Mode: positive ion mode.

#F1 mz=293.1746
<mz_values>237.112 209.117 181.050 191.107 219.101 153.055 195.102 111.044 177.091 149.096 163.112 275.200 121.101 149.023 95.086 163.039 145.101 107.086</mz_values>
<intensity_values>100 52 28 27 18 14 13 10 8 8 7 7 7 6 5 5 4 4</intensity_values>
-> Likely formula C17H24O4 ([M+H]+, ion C17H25O4+). Estimated probability 0.81. Eluted at 10.2 min.
Peak formulas, by exact mass: m/z 95.086 C7H11+ | m/z 107.086 C8H11+ | m/z 111.044 C6H7O2+ | m/z 121.101 C9H13+ | m/z 145.101 C11H13+ | m/z 149.023 C8H5O3+ | m/z 149.096 C10H13O+ | m/z 153.055 C8H9O3+ | m/z 163.039 C9H7O3+ | m/z 163.112 C11H15O+ | m/z 177.091 C11H13O2+ | m/z 181.050 C9H9O4+ | m/z 191.107 C12H15O2+ | m/z 195.102 C11H15O3+ loss of C6H10O | m/z 209.117 C12H17O3+ loss of C5H8O | m/z 219.101 C13H15O3+ loss of C4H10O | m/z 237.112 C13H17O4+ loss of C4H8

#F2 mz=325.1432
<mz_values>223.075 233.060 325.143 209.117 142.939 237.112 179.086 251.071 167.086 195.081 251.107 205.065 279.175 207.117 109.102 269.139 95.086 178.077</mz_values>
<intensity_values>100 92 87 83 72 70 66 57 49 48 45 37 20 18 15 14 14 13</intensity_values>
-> Likely formula C20H20O4 ([M+H]+, ion C20H21O4+). Estimated probability 0.74. Eluted at 10.3 min.
Peak formulas, by exact mass: m/z 95.086 C7H11+ | m/z 109.102 C8H13+ | m/z 167.086 C13H11+ | m/z 178.077 C14H10+• | m/z 179.086 C14H11+ | m/z 195.081 C14H11O+ | m/z 205.065 C15H9O+ | m/z 207.117 C16H15+ | m/z 209.117 C12H17O3+ | m/z 223.075 C15H11O2+ | m/z 251.071 C16H11O3+ loss of C4H10O | m/z 251.107 C17H15O2+ loss of C3H6O2 | m/z 325.143 precursor

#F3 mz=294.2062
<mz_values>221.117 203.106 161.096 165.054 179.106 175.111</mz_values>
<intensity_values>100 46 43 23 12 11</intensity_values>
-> The ion is C17H28NO3+. A better scan would help confirm this. Eluted at 10.3 min.

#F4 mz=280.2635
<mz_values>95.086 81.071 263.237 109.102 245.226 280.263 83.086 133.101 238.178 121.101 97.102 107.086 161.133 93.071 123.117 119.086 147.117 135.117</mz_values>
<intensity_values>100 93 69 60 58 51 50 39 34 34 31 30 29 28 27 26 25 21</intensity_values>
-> Likely the lipid FA 18:2 amide (C18H33NO, [M+H]+). Estimated probability 0.78. Eluted at 10.4 min.
Peak formulas, by exact mass: m/z 81.071 C6H9+ | m/z 83.086 C6H11+ | m/z 93.071 C7H9+ | m/z 95.086 C7H11+ | m/z 97.102 C7H13+ | m/z 107.086 C8H11+ | m/z 109.102 C8H13+ | m/z 119.086 C9H11+ | m/z 121.101 C9H13+ | m/z 123.117 C9H15+ | m/z 133.101 C10H13+ | m/z 135.117 C10H15+ | m/z 147.117 C11H15+ | m/z 263.237 C18H31O+ loss of NH3 | m/z 280.263 precursor

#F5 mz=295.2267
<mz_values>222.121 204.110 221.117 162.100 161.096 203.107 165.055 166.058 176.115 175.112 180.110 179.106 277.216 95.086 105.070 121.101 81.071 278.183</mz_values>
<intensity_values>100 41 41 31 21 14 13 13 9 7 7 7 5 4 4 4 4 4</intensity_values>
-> Likely formula C18H30O3 ([M+H]+, ion C18H31O3+). Much of the strong signal is not assigned to this ion. Eluted at 10.4 min.

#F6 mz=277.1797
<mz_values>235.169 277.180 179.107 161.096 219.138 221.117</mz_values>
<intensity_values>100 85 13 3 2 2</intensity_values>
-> Likely formula C17H24O3 ([M+H]+, ion C17H25O3+). Estimated probability 0.74. Eluted at 10.4 min.
Peak formulas, by exact mass: m/z 179.107 C11H15O2+ loss of C6H10O | m/z 235.169 C15H23O2+ loss of C2H2O | m/z 277.180 precursor
Candidates for C17H24O3 [M+H]+, with the chance of each: 0.09 (3,6-ditert-butyl-2-formylphenyl) acetate, CC(=O)Oc1c(C(C)(C)C)ccc(C(C)(C)C)c1C=O | 0.04 (2,6-ditert-butyl-4-formylphenyl) acetate, CC(=O)Oc1c(C(C)(C)C)cc(C=O)cc1C(C)(C)C | 0.03 CC(=O)OC=C1C=C(C(C)(C)C)C(=O)C(C(C)(C)C)=C1 | 0.84 other

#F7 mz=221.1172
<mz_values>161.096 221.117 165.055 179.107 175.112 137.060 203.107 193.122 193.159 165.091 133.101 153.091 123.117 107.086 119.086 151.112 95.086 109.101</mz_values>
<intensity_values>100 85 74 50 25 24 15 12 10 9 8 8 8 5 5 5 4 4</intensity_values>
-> Likely formula C13H16O3 ([M+H]+, ion C13H17O3+). Estimated probability 0.80. Eluted at 10.5 min.
Peak formulas, by exact mass: m/z 95.086 C7H11+ | m/z 107.086 C8H11+ | m/z 109.101 C8H13+ | m/z 119.086 C9H11+ | m/z 123.117 C9H15+ loss of C4H2O3 | m/z 133.101 C10H13+ loss of C3H4O3 | m/z 137.060 C8H9O2+ loss of C5H8O | m/z 151.112 C10H15O+ loss of C3H2O2 | m/z 153.091 C9H13O2+ loss of C4H4O | m/z 161.096 C11H13O+ loss of C2H4O2 | m/z 165.055 C9H9O3+ loss of C4H8 | m/z 165.091 C10H13O2+ loss of C3H4O | m/z 175.112 C12H15O+ loss of CH2O2 | m/z 179.107 C11H15O2+ loss of C2H2O | m/z 193.122 C12H17O2+ loss of CO | m/z 203.107 C13H15O2+ loss of H2O | m/z 221.117 precursor
Candidates for C13H16O3 [M+H]+, with the chance of each: 0.15 CC(=O)C=CC12OC1(C)C=CC(=O)C2(C)C | 0.05 7-tert-butyl-1-oxaspiro[4.5]deca-6,9-diene-2,8-dione, CC(C)(C)C1=CC2(C=CC1=O)CCC(=O)O2 | 0.80 other

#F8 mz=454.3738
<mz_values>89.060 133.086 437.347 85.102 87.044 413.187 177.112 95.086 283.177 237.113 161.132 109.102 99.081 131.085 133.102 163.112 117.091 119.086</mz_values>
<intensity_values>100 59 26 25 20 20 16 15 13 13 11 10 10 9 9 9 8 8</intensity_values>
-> [M+NH4]+ of C23H48O7; a weak lead is CCCCCCCCCCCOCCOCCOCCOCCOCCOCCO or something close to it. Class: Organooxygen compounds. Estimated probability 0.61. Eluted at 10.5 min.
Peak formulas, by exact mass: m/z 85.102 C6H13+ | m/z 87.044 C4H7O2+ | m/z 89.060 C4H9O2+ | m/z 95.086 C7H11+ | m/z 99.081 C6H11O+ | m/z 109.102 C8H13+ | m/z 117.091 C6H13O2+ | m/z 119.086 C9H11+ | m/z 131.085 C10H11+ | m/z 133.086 C6H13O3+ | m/z 133.102 C10H13+ | m/z 161.132 C12H17+ | m/z 163.112 C11H15O+ | m/z 177.112 C8H17O4+
Candidates for C23H48O7 [M+NH4]+, with the chance of each: 0.61 CCCCCCCCCCCOCCOCCOCCOCCOCCOCCO | 0.39 other

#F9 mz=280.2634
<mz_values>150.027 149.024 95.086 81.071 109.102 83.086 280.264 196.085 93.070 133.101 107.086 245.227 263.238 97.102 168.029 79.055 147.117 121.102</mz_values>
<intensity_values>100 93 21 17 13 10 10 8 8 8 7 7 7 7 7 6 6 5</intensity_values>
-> Best ion formula, uncertain: C18H34NO+. Much of the strong signal is not assigned to this ion. Eluted at 10.5 min.

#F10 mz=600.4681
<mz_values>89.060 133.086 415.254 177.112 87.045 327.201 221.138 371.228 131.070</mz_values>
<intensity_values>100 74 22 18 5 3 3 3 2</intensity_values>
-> [M+NH4]+ of C30H62O10; probably Polidocanol, CCCCCCCCCCCCOCCOCCOCCOCCOCCOCCOCCOCCOCCO or a near isomer. Class: Organooxygen compounds. Estimated probability 0.86. Eluted at 10.5 min.
Peak formulas, by exact mass: m/z 87.045 C4H7O2+ | m/z 89.060 C4H9O2+ | m/z 133.086 C6H13O3+ | m/z 177.112 C8H17O4+
Candidates for C30H62O10 [M+NH4]+, with the chance of each: 0.86 Polidocanol, CCCCCCCCCCCCOCCOCCOCCOCCOCCOCCOCCOCCOCCO | 0.14 other

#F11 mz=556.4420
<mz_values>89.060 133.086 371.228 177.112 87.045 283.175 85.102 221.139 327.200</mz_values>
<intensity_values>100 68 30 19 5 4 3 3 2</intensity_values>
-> [M+NH4]+ of C28H58O9; probably Octaethylene glycol monododecyl ether, CCCCCCCCCCCCOCCOCCOCCOCCOCCOCCOCCOCCO or a near isomer. Estimated probability 0.75. Eluted at 10.6 min.
Peak formulas, by exact mass: m/z 87.045 C4H7O2+ | m/z 89.060 C4H9O2+ | m/z 133.086 C6H13O3+ | m/z 177.112 C8H17O4+ | m/z 371.228 C16H35O9+
Candidates for C28H58O9 [M+NH4]+, with the chance of each: 0.75 Octaethylene glycol monododecyl ether, CCCCCCCCCCCCOCCOCCOCCOCCOCCOCCOCCOCCO | 0.25 other

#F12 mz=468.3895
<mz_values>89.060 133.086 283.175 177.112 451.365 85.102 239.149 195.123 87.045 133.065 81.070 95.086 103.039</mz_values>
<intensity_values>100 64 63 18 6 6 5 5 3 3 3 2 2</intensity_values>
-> Likely formula C24H50O7 ([M+NH4]+, ion C24H54NO7+). Estimated probability 0.84. Eluted at 10.6 min.
Peak formulas, by exact mass: m/z 85.102 C6H13+ | m/z 195.123 C8H19O5+ | m/z 239.149 C10H23O6+ | m/z 283.175 C12H27O7+ | m/z 451.365 C24H51O7+ loss of NH3
Candidates for C24H50O7 [M+NH4]+, with the chance of each: 0.38 Hexaethylene glycol monododecyl ether, CCCCCCCCCCCCOCCOCCOCCOCCOCCOCCO | 0.05 CCCCCCCCCCC(C)OCCOCCOCCOCCOCCOCCO (in silico) | 0.57 other

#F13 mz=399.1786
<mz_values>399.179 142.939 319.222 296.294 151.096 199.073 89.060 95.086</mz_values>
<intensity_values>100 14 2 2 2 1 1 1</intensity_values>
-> Best ion formula, uncertain: C21H28NaO6+. A better scan would help confirm this. Eluted at 10.7 min.

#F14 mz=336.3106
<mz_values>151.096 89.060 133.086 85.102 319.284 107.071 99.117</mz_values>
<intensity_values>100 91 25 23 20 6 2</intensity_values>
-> [M+NH4]+ of C18H38O4; probably Triethylene Glycol Monododecyl Ether, CCCCCCCCCCCCOCCOCCOCCO or a near isomer. Estimated probability 0.72. Eluted at 10.7 min.
Peak formulas, by exact mass: m/z 85.102 C6H13+ | m/z 107.071 C4H11O3+ | m/z 151.096 C6H15O4+
Candidates for C18H38O4 [M+NH4]+, with the chance of each: 0.72 Triethylene Glycol Monododecyl Ether, CCCCCCCCCCCCOCCOCCOCCO | 0.06 2-[2-[2-(10-methylundecoxy)ethoxy]ethoxy]ethanol, CC(C)CCCCCCCCCOCCOCCOCCO | 0.05 2-[2-[2-(3-methylundecoxy)ethoxy]ethoxy]ethanol, CCCCCCCCC(C)CCOCCOCCOCCO | 0.04 2-[2-[2-(9-methylundecoxy)ethoxy]ethoxy]ethanol, CCC(C)CCCCCCCCOCCOCCOCCO | 0.03 2-[2-[2-(5-methylundecoxy)ethoxy]ethoxy]ethanol, CCCCCCC(C)CCCCOCCOCCOCCO | 0.10 other

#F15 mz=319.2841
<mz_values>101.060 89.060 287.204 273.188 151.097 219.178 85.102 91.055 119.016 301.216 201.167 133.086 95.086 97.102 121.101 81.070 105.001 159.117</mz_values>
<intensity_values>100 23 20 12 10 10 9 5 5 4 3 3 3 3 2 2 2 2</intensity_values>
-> [M+H]+ of C18H38O4; probably Triethylene Glycol Monododecyl Ether, CCCCCCCCCCCCOCCOCCOCCO or a near isomer. Estimated probability 0.70. Eluted at 10.7 min.
Peak formulas, by exact mass: m/z 85.102 C6H13+ | m/z 91.055 C7H7+ | m/z 101.060 C5H9O2+ | m/z 151.097 C6H15O4+

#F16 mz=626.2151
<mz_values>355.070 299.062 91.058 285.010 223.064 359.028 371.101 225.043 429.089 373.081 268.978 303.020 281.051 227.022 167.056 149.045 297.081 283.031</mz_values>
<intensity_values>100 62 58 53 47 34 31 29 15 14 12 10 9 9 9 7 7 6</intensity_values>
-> Likely siloxane background ion. Estimated probability 0.95. Eluted at 10.8 min.

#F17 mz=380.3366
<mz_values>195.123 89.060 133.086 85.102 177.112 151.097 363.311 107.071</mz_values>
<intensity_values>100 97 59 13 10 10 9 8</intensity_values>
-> [M+NH4]+ of C20H42O5; a weak lead is 3,6,9,12-Tetraoxatetracosan-1-ol, CCCCCCCCCCCCOCCOCCOCCOCCO or something close to it. Estimated probability 0.69. Eluted at 10.8 min.
Peak formulas, by exact mass: m/z 85.102 C6H13+ | m/z 107.071 C4H11O3+ | m/z 151.097 C6H15O4+ | m/z 195.123 C8H19O5+ | m/z 363.311 C20H43O5+ loss of NH3
Candidates for C20H42O5 [M+NH4]+, with the chance of each: 0.69 3,6,9,12-Tetraoxatetracosan-1-ol, CCCCCCCCCCCCOCCOCCOCCOCCO | 0.09 2-[2-[2-(2-dodecan-2-yloxyethoxy)ethoxy]ethoxy]ethanol, CCCCCCCCCCC(C)OCCOCCOCCOCCO | 0.06 2-[2-[2-(2-dodecan-3-yloxyethoxy)ethoxy]ethoxy]ethanol, CCCCCCCCCC(CC)OCCOCCOCCOCCO | 0.16 other

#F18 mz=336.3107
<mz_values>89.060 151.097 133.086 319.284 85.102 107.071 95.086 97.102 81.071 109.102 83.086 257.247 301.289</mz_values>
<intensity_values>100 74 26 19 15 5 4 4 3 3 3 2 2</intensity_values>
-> [M+NH4]+ of C18H38O4; probably Triethylene Glycol Monododecyl Ether, CCCCCCCCCCCCOCCOCCOCCO or a near isomer. Estimated probability 0.72. Eluted at 10.9 min.
Peak formulas, by exact mass: m/z 85.102 C6H13+ | m/z 95.086 C7H11+ | m/z 107.071 C4H11O3+ | m/z 151.097 C6H15O4+
Candidates for C18H38O4 [M+NH4]+, with the chance of each: 0.72 Triethylene Glycol Monododecyl Ether, CCCCCCCCCCCCOCCOCCOCCO | 0.06 2-[2-[2-(10-methylundecoxy)ethoxy]ethoxy]ethanol, CC(C)CCCCCCCCCOCCOCCOCCO | 0.05 2-[2-[2-(3-methylundecoxy)ethoxy]ethoxy]ethanol, CCCCCCCCC(C)CCOCCOCCOCCO | 0.04 2-[2-[2-(9-methylundecoxy)ethoxy]ethoxy]ethanol, CCC(C)CCCCCCCCOCCOCCOCCO | 0.03 2-[2-[2-(5-methylundecoxy)ethoxy]ethoxy]ethanol, CCCCCCC(C)CCCCOCCOCCOCCO | 0.10 other

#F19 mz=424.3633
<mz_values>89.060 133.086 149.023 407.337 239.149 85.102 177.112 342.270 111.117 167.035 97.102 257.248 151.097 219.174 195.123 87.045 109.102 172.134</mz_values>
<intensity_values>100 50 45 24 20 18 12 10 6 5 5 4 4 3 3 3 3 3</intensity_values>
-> [M+NH4]+ of C22H46O6; a weak lead is Laureth-5, CCCCCCCCCCCCOCCOCCOCCOCCOCCO or something close to it. Estimated probability 0.67. Eluted at 10.9 min.
Peak formulas, by exact mass: m/z 85.102 C6H13+ | m/z 97.102 C7H13+ | m/z 111.117 C8H15+ | m/z 239.149 C10H23O6+
Candidates for C22H46O6 [M+NH4]+, with the chance of each: 0.67 Laureth-5, CCCCCCCCCCCCOCCOCCOCCOCCOCCO | 0.33 other

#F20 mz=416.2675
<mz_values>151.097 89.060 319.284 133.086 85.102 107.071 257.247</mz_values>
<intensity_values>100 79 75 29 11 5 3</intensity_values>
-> [M+NH4]+ of C18H38O7S; probably 2-[2-(2-dodecoxyethoxy)ethoxy]ethyl hydrogen sulfate, CCCCCCCCCCCCOCCOCCOCCOS(=O)(=O)O or a near isomer. Class: Organic sulfuric acids and derivatives. Estimated probability 0.70. Eluted at 10.9 min.
Peak formulas, by exact mass: m/z 85.102 C6H13+ | m/z 89.060 C4H9O2+ | m/z 107.071 C4H11O3+ | m/z 133.086 C6H13O3+ | m/z 151.097 C6H15O4+
Candidates for C18H38O7S [M+NH4]+, with the chance of each: 0.70 2-[2-(2-dodecoxyethoxy)ethoxy]ethyl hydrogen sulfate, CCCCCCCCCCCCOCCOCCOCCOS(=O)(=O)O | 0.30 other

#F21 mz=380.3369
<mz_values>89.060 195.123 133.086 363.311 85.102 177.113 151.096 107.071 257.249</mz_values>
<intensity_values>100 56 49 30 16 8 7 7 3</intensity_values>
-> [M+NH4]+ of C20H42O5; probably 3,6,9,12-Tetraoxatetracosan-1-ol, CCCCCCCCCCCCOCCOCCOCCOCCO or a near isomer. Estimated probability 0.83. Eluted at 10.9 min.
Peak formulas, by exact mass: m/z 85.102 C6H13+ | m/z 107.071 C4H11O3+ | m/z 151.096 C6H15O4+ | m/z 195.123 C8H19O5+ | m/z 363.311 C20H43O5+ loss of NH3
Candidates for C20H42O5 [M+NH4]+, with the chance of each: 0.83 3,6,9,12-Tetraoxatetracosan-1-ol, CCCCCCCCCCCCOCCOCCOCCOCCO | 0.06 2-[2-[2-[2-(3-methylundecoxy)ethoxy]ethoxy]ethoxy]ethanol, CCCCCCCCC(C)CCOCCOCCOCCOCCO | 0.11 other

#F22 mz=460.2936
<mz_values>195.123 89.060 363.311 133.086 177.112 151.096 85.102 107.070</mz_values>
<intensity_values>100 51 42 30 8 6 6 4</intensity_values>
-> [M+NH4]+ of C20H42O8S; probably CCCCCCCCCCCCOCCOCCOCCOCCOS(=O)(=O)O or a near isomer. Estimated probability 0.75. Eluted at 10.9 min.
Peak formulas, by exact mass: m/z 85.102 C6H13+ | m/z 89.060 C4H9O2+ | m/z 133.086 C6H13O3+ | m/z 151.096 C6H15O4+ | m/z 177.112 C8H17O4+ | m/z 195.123 C8H19O5+
Candidates for C20H42O8S [M+NH4]+, with the chance of each: 0.75 CCCCCCCCCCCCOCCOCCOCCOCCOS(=O)(=O)O | 0.25 other

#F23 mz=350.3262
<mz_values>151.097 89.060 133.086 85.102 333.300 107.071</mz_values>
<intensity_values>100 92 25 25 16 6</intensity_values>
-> [M+NH4]+ of C19H40O4; a weak lead is 2-[2-(2-tridecoxyethoxy)ethoxy]ethanol, CCCCCCCCCCCCCOCCOCCOCCO or something close to it. Estimated probability 0.57. Eluted at 11.0 min.
Peak formulas, by exact mass: m/z 85.102 C6H13+ | m/z 107.071 C4H11O3+ | m/z 151.097 C6H15O4+
Candidates for C19H40O4 [M+NH4]+, with the chance of each: 0.57 2-[2-(2-tridecoxyethoxy)ethoxy]ethanol, CCCCCCCCCCCCCOCCOCCOCCO | 0.43 other

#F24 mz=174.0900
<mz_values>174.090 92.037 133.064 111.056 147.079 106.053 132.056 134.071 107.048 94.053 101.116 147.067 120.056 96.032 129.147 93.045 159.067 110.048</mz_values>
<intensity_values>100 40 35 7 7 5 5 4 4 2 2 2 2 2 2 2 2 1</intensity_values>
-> Losses from the precursor: HCN to 147.079. By mass alone: 132.056 C7H6N3+. Eluted at 11.0 min.

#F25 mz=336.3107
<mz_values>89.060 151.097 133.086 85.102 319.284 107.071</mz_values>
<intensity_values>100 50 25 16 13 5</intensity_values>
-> [M+NH4]+ of C18H38O4; probably Triethylene Glycol Monododecyl Ether, CCCCCCCCCCCCOCCOCCOCCO or a near isomer. Estimated probability 0.72. Eluted at 11.0 min.
Peak formulas, by exact mass: m/z 85.102 C6H13+ | m/z 107.071 C4H11O3+ | m/z 151.097 C6H15O4+ | m/z 319.284 C18H39O4+ loss of NH3
Candidates for C18H38O4 [M+NH4]+, with the chance of each: 0.72 Triethylene Glycol Monododecyl Ether, CCCCCCCCCCCCOCCOCCOCCO | 0.06 2-[2-[2-(10-methylundecoxy)ethoxy]ethoxy]ethanol, CC(C)CCCCCCCCCOCCOCCOCCO | 0.05 2-[2-[2-(3-methylundecoxy)ethoxy]ethoxy]ethanol, CCCCCCCCC(C)CCOCCOCCOCCO | 0.04 2-[2-[2-(9-methylundecoxy)ethoxy]ethoxy]ethanol, CCC(C)CCCCCCCCOCCOCCOCCO | 0.03 2-[2-[2-(5-methylundecoxy)ethoxy]ethoxy]ethanol, CCCCCCC(C)CCCCOCCOCCOCCO | 0.10 other

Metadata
Source given for the study: environmental samples
MS platform: Q Exactive
Preparation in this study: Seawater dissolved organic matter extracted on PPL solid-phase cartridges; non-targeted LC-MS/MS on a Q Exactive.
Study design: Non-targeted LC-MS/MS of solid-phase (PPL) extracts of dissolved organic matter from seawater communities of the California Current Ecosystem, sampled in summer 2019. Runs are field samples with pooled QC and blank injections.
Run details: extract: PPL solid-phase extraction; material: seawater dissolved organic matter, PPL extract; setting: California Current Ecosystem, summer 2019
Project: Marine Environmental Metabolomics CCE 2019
